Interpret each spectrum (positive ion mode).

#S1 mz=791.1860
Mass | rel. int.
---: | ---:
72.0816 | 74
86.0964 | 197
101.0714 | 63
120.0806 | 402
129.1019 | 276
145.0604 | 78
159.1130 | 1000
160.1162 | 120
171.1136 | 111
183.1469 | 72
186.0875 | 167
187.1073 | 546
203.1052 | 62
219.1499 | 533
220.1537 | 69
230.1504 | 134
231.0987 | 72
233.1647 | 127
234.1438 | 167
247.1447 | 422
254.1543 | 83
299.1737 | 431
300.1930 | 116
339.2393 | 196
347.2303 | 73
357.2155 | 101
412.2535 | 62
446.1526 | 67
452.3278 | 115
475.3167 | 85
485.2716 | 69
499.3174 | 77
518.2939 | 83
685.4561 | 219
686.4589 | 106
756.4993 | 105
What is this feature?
Low-mass fragments fit 159.1130 C7H15N2O2+, 145.0604 C5H9N2O3+, 120.0806 C8H10N+, 101.0714 C4H9N2O+, 86.0964 C5H12N+. Often a marker: 120.0806 (phenylalanine immonium), 86.0964 (leucine or isoleucine immonium); isomers are possible. No confident formula. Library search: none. RT 4.6 min.

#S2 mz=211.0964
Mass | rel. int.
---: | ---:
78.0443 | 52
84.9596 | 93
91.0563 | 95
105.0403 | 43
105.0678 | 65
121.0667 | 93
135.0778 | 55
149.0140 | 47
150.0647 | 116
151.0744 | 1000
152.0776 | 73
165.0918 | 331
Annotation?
Ion formula probably C11H15O4+. The call may need more than this one scan. RT 4.7 min.
Annotated peaks: 165.0918 C10H13O2+ (CH2O2 lost) | 151.0744 C9H11O2+ (C2H4O2 lost)
Chance of each structure for C11H14O4 [M+H]+: 3-(3,5-dimethoxyphenyl)propanoic acid, COc1cc(CCC(=O)O)cc(OC)c1, p=19% | COc1ccc(CCC(=O)O)cc1OC, p=5% | other, p=76%

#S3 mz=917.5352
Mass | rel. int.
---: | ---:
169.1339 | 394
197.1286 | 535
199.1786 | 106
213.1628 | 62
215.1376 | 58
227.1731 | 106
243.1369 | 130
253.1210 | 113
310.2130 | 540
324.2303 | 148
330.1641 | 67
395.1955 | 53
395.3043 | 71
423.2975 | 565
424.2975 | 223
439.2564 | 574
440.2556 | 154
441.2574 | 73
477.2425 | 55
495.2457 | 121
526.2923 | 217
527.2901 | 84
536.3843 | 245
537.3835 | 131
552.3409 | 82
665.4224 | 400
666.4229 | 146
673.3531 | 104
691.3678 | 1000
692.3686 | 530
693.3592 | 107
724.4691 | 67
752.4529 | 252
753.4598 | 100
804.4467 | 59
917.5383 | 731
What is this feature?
Ion formula probably C45H73N8O12+. RT 4.8 min.
Annotated peaks: 917.5383 precursor | 804.4467 C39H62N7O11+ | 752.4529 C36H62N7O10+ | 724.4691 C33H66N5O12+ | 536.3843 C33H50N3O3+ | 310.2130 C16H28N3O3+ | 227.1731 C8H19N8+ | 213.1628 C16H21+ | 197.1286 C10H17N2O2+ | 169.1339 C9H17N2O+

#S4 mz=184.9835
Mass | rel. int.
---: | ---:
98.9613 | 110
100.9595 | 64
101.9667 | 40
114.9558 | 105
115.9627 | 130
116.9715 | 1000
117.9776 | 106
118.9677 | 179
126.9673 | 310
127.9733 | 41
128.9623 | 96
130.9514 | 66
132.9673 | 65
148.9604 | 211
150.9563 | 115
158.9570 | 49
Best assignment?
Likely inorganic or metal-containing ion. RT 12.0 min.

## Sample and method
Sample origin: Homo sapiens
Mass spectrometer: maXis
Sample metadata: material: blood plasma; method: C18 reverse phase, positive ESI, Bruker maXis Impact HD; clinical group: HIV infection; extract: ethanol-water (9:1)
Data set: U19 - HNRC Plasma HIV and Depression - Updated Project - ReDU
Keywords: HNRC, Plasma, HIV, Depression
